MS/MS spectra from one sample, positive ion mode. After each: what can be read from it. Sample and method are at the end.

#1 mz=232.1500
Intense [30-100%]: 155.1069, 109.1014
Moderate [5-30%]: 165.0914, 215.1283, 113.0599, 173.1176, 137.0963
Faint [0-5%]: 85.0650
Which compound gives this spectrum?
By mass alone: 109.1014 C8H13+. tR 7.0 min.

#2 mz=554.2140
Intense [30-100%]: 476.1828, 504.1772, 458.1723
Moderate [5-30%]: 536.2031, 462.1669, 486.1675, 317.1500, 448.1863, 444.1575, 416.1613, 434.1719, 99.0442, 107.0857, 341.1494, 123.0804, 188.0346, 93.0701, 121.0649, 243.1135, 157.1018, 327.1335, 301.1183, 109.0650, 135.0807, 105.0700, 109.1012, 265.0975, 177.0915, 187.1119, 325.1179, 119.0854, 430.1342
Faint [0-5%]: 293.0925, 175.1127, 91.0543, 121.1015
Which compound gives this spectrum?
Best ion formula, uncertain: C28H32N3O9+. (p = 0.85). tR 7.2 min.
Fragment ions: m/z 91.0543 C7H7+; m/z 93.0701 C7H9+; m/z 99.0442 C5H7O2+; m/z 105.0700 C8H9+; m/z 107.0857 C8H11+; m/z 109.0650 C7H9O+; m/z 109.1012 C8H13+; m/z 119.0854 C9H11+; m/z 121.0649 C8H9O+; m/z 121.1015 C9H13+; m/z 123.0804 C8H11O+; m/z 135.0807 C9H11O+; m/z 157.1018 C12H13+; m/z 175.1127 C12H15O+; m/z 177.0915 C11H13O2+; m/z 187.1119 C13H15O+; m/z 188.0346 C10H6NO3+; m/z 243.1135 C14H15N2O2+; m/z 265.0975 C16H13N2O2+; m/z 293.0925 C17H13N2O3+; m/z 301.1183 C16H17N2O4+; m/z 317.1500 C17H21N2O4+; m/z 325.1179 C18H17N2O4+; m/z 327.1335 C18H19N2O4+; m/z 341.1494 C19H21N2O4+; m/z 416.1613 C24H22N3O4+; m/z 434.1719 C24H24N3O5+; m/z 448.1863 C25H26N3O5+; m/z 458.1723 C26H24N3O5+; m/z 462.1669 C25H24N3O6+; m/z 476.1828 C26H26N3O6+; m/z 486.1675 C27H24N3O6+; m/z 504.1772 C27H26N3O7+; m/z 536.2031 C28H30N3O8+

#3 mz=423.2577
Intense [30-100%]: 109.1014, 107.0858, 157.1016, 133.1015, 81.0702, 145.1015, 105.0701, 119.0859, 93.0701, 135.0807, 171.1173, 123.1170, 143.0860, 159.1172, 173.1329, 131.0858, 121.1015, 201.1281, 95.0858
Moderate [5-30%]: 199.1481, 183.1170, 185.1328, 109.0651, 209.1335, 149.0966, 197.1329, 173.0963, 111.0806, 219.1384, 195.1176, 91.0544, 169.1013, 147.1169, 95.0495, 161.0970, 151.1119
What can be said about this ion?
Formula candidates: C20H39O9+ (100% of fragment height). By mass alone: 173.1329 C13H17+, 171.1173 C13H15+, 169.1013 C13H13+, 159.1172 C12H15+, 157.1016 C12H13+, 151.1119 C10H15O+, 149.0966 C10H13O+, 147.1169 C11H15+, 145.1015 C11H13+, 143.0860 C11H11+, 135.0807 C9H11O+, 133.1015 C10H13+, 131.0858 C10H11+, 123.1170 C9H15+, 121.1015 C9H13+, 119.0859 C9H11+, 111.0806 C7H11O+, 109.1014 C8H13+, 109.0651 C7H9O+, 107.0858 C8H11+, 105.0701 C8H9+, 95.0858 C7H11+, 95.0495 C6H7O+, 93.0701 C7H9+, 91.0544 C7H7+, 81.0702 C6H9+. Possible markers: 91.0544 (benzyl or tropylium). tR 7.3 min.

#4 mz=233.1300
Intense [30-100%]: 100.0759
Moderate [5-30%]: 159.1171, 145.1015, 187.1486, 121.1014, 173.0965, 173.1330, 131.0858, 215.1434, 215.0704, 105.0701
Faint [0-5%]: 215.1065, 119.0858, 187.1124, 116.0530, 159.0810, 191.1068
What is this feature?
By mass alone: 159.1171 C12H15+, 145.1015 C11H13+, 131.0858 C10H11+, 121.1014 C9H13+, 105.0701 C8H9+, 100.0759 C5H10NO+. tR 7.3 min.

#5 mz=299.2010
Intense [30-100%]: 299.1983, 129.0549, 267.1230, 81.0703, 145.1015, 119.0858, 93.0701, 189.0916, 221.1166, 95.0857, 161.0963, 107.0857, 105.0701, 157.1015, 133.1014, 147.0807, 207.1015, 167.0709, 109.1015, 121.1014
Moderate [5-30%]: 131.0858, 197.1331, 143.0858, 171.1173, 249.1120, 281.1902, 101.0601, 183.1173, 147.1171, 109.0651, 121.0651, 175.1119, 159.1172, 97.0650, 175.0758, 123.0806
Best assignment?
Mass differences fit H2O to 281.1902. By mass alone: 171.1173 C13H15+, 159.1172 C12H15+, 157.1015 C12H13+, 147.1171 C11H15+, 145.1015 C11H13+, 143.0858 C11H11+, 133.1014 C10H13+, 131.0858 C10H11+, 123.0806 C8H11O+, 121.1014 C9H13+, 121.0651 C8H9O+, 119.0858 C9H11+, 109.1015 C8H13+, 109.0651 C7H9O+, 107.0857 C8H11+, 105.0701 C8H9+, 101.0601 C5H9O2+, 97.0650 C6H9O+, 95.0857 C7H11+, 93.0701 C7H9+, 81.0703 C6H9+. tR 7.4 min.

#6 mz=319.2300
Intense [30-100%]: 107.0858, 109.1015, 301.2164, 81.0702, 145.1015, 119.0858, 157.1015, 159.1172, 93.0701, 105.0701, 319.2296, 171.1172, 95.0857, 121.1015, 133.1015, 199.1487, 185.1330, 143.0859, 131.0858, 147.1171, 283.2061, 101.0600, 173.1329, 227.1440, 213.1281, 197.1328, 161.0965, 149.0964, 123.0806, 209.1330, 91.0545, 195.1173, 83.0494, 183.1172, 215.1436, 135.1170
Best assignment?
By mass alone: 119.0858 C9H11+, 109.1015 C8H13+, 107.0858 C8H11+, 105.0701 C8H9+, 101.0600 C5H9O2+, 95.0857 C7H11+, 93.0701 C7H9+, 91.0545 C7H7+, 83.0494 C5H7O+, 81.0702 C6H9+. Possible markers: 91.0545 (benzyl or tropylium). tR 8.0 min.

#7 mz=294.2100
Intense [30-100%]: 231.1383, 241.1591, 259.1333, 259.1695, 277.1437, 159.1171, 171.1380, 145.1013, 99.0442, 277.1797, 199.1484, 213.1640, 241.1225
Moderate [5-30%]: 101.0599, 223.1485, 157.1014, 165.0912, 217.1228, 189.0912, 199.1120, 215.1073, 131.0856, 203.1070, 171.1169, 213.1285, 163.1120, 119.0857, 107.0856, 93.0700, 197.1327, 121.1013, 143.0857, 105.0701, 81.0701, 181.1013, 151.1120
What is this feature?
By mass alone: 93.0700 C7H9+, 81.0701 C6H9+. tR 9.1 min.

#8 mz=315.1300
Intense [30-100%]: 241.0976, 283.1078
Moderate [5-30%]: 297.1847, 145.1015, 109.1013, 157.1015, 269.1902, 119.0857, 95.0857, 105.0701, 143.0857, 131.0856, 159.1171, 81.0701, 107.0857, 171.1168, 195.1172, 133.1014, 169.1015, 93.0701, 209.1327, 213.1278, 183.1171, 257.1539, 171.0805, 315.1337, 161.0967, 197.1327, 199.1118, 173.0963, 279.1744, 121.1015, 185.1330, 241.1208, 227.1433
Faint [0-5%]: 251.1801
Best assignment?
By mass alone: 159.1171 C12H15+, 157.1015 C12H13+, 145.1015 C11H13+, 143.0857 C11H11+, 133.1014 C10H13+, 131.0856 C10H11+, 121.1015 C9H13+, 119.0857 C9H11+, 109.1013 C8H13+, 107.0857 C8H11+, 105.0701 C8H9+, 95.0857 C7H11+, 93.0701 C7H9+, 81.0701 C6H9+. tR 9.2 min.

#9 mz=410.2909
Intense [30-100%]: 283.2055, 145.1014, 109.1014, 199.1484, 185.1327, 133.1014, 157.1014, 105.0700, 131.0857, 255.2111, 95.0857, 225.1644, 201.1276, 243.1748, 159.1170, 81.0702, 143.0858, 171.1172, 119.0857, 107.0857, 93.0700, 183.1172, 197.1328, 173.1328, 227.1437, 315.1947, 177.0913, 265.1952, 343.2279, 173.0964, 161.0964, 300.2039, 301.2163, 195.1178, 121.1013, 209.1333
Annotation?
Best ion formula, uncertain: C23H40NO5+. (p = 0.59). tR 9.5 min.
Fragment ions: m/z 81.0702 C6H9+; m/z 93.0700 C7H9+; m/z 95.0857 C7H11+; m/z 105.0700 C8H9+; m/z 107.0857 C8H11+; m/z 109.1014 C8H13+; m/z 119.0857 C9H11+; m/z 121.1013 C9H13+; m/z 131.0857 C10H11+; m/z 133.1014 C10H13+; m/z 143.0858 C11H11+; m/z 145.1014 C11H13+; m/z 157.1014 C12H13+; m/z 159.1170 C12H15+; m/z 161.0964 C11H13O+; m/z 171.1172 C13H15+; m/z 173.0964 C12H13O+; m/z 173.1328 C13H17+; m/z 177.0913 C11H13O2+; m/z 183.1172 C14H15+; m/z 185.1327 C14H17+; m/z 195.1178 C15H15+; m/z 197.1328 C15H17+; m/z 199.1484 C15H19+; m/z 201.1276 C14H17O+; m/z 209.1333 C16H17+; m/z 225.1644 C17H21+; m/z 265.1952 C20H25+; m/z 283.2055 C20H27O+; m/z 301.2163 C20H29O2+; m/z 315.1947 C20H27O3+; m/z 343.2279 C22H31O3+

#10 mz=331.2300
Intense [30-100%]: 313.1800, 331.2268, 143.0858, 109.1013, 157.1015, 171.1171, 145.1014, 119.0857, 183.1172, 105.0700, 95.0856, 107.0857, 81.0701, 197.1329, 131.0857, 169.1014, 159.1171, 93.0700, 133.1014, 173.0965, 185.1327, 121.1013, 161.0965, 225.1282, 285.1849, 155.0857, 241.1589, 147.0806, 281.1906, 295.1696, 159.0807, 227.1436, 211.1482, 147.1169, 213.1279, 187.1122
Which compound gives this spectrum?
Best ion formula, uncertain: C21H31O3+. (p = 0.79). tR 9.5 min.
Fragment ions: m/z 81.0701 C6H9+; m/z 93.0700 C7H9+; m/z 95.0856 C7H11+; m/z 105.0700 C8H9+; m/z 107.0857 C8H11+; m/z 109.1013 C8H13+; m/z 119.0857 C9H11+; m/z 121.1013 C9H13+; m/z 131.0857 C10H11+; m/z 133.1014 C10H13+; m/z 143.0858 C11H11+; m/z 145.1014 C11H13+; m/z 147.0806 C10H11O+; m/z 147.1169 C11H15+; m/z 155.0857 C12H11+; m/z 157.1015 C12H13+; m/z 159.0807 C11H11O+; m/z 159.1171 C12H15+; m/z 161.0965 C11H13O+; m/z 169.1014 C13H13+; m/z 171.1171 C13H15+; m/z 173.0965 C12H13O+; m/z 183.1172 C14H15+; m/z 185.1327 C14H17+; m/z 187.1122 C13H15O+; m/z 197.1329 C15H17+; m/z 211.1482 C16H19+; m/z 213.1279 C15H17O+; m/z 227.1436 C16H19O+; m/z 241.1589 C17H21O+; m/z 281.1906 C20H25O+; m/z 285.1849 C19H25O2+; m/z 331.2268 C21H31O3+ (precursor)

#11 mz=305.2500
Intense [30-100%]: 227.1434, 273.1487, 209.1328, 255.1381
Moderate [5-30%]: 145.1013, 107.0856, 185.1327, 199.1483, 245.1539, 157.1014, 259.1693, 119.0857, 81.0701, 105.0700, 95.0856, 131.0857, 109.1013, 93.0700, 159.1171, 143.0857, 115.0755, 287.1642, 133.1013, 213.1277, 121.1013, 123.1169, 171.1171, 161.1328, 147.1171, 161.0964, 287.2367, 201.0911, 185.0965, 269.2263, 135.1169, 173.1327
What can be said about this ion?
By mass alone: 105.0700 C8H9+, 95.0856 C7H11+, 93.0700 C7H9+, 81.0701 C6H9+. tR 9.6 min.

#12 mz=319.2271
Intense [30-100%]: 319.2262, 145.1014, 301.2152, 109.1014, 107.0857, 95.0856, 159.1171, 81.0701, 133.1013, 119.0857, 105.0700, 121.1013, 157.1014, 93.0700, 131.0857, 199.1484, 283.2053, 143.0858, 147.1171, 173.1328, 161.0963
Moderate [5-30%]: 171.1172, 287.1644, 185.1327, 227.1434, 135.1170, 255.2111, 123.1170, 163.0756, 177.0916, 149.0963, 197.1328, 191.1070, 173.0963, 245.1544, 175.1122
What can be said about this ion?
Likely formula C20H30O3 ([M+H]+, ion C20H31O3+). (p = 0.77). tR 9.7 min.
Fragment ions: m/z 81.0701 C6H9+; m/z 93.0700 C7H9+; m/z 95.0856 C7H11+; m/z 105.0700 C8H9+; m/z 107.0857 C8H11+; m/z 109.1014 C8H13+; m/z 119.0857 C9H11+; m/z 121.1013 C9H13+; m/z 123.1170 C9H15+; m/z 131.0857 C10H11+; m/z 133.1013 C10H13+; m/z 135.1170 C10H15+; m/z 143.0858 C11H11+; m/z 145.1014 C11H13+; m/z 147.1171 C11H15+; m/z 149.0963 C10H13O+; m/z 157.1014 C12H13+; m/z 159.1171 C12H15+; m/z 161.0963 C11H13O+; m/z 163.0756 C10H11O2+; m/z 171.1172 C13H15+; m/z 173.0963 C12H13O+; m/z 173.1328 C13H17+; m/z 175.1122 C12H15O+; m/z 177.0916 C11H13O2+; m/z 185.1327 C14H17+; m/z 191.1070 C12H15O2+; m/z 199.1484 C15H19+; m/z 245.1544 C16H21O2+; m/z 255.2111 C19H27+; m/z 283.2053 C20H27O+; m/z 319.2262 C20H31O3+ (precursor)

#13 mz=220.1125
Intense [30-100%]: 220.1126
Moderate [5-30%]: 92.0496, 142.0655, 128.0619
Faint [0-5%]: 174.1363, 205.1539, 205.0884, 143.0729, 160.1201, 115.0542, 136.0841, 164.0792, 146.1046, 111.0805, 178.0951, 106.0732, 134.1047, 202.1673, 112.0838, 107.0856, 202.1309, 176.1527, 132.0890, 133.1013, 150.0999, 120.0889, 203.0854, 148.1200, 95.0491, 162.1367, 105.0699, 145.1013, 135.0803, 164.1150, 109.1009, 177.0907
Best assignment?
Tentatively N-Phenyl-2-naphthylamine, c1ccc(Nc2ccc3ccccc3c2)cc1 (C16H13N, [M+H]+). tR 10.4 min.

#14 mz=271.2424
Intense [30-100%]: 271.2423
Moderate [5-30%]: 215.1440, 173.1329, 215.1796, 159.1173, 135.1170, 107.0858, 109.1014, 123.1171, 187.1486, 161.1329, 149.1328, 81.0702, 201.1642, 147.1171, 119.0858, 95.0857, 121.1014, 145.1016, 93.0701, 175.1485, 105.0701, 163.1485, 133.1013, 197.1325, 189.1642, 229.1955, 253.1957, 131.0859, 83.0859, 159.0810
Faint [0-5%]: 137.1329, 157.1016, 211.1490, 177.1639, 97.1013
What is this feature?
Composition C20H31+; not identified further. (p = 1.00). tR 10.8 min.
Fragment ions: m/z 81.0702 C6H9+; m/z 83.0859 C6H11+; m/z 93.0701 C7H9+; m/z 95.0857 C7H11+; m/z 97.1013 C7H13+; m/z 105.0701 C8H9+; m/z 107.0858 C8H11+; m/z 109.1014 C8H13+; m/z 119.0858 C9H11+; m/z 121.1014 C9H13+; m/z 123.1171 C9H15+; m/z 131.0859 C10H11+; m/z 133.1013 C10H13+; m/z 135.1170 C10H15+; m/z 137.1329 C10H17+; m/z 145.1016 C11H13+; m/z 147.1171 C11H15+; m/z 149.1328 C11H17+; m/z 157.1016 C12H13+; m/z 159.1173 C12H15+; m/z 161.1329 C12H17+; m/z 163.1485 C12H19+; m/z 173.1329 C13H17+; m/z 175.1485 C13H19+; m/z 177.1639 C13H21+; m/z 187.1486 C14H19+; m/z 189.1642 C14H21+; m/z 201.1642 C15H21+; m/z 215.1796 C16H23+; m/z 229.1955 C17H25+; m/z 271.2423 C20H31+ (precursor)

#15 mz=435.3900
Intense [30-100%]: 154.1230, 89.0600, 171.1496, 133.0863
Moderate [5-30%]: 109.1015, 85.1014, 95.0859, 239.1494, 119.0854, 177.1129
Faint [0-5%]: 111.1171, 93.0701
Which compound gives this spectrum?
By mass alone: 171.1496 C9H19N2O+, 154.1230 C9H16NO+, 133.0863 C6H13O3+, 119.0854 C9H11+, 109.1015 C8H13+, 95.0859 C7H11+, 89.0600 C4H9O2+, 85.1014 C6H13+. Possible markers: 133.0863 (polyethylene glycol unit), 89.0600 (polyethylene glycol unit). tR 11.3 min.

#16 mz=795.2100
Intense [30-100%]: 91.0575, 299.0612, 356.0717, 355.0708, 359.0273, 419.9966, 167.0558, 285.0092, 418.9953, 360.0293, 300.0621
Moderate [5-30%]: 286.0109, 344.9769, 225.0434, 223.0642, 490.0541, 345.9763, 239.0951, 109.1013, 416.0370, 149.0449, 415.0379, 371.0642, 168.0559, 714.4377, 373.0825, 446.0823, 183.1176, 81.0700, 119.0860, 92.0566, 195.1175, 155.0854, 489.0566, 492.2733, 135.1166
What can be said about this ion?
By mass alone: 168.0559 C10H6N3+, 155.0854 C12H11+, 149.0449 C5H9O5+, 135.1166 C10H15+, 119.0860 C9H11+, 109.1013 C8H13+, 81.0700 C6H9+. tR 11.4 min.

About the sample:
Source given for the study: environmental samples
Acquired on: Q Exactive
Study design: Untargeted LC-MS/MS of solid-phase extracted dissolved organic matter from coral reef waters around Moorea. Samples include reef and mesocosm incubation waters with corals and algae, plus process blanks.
Extract: solid-phase extraction (PPL)
Setting: coral reef, Moorea
Material: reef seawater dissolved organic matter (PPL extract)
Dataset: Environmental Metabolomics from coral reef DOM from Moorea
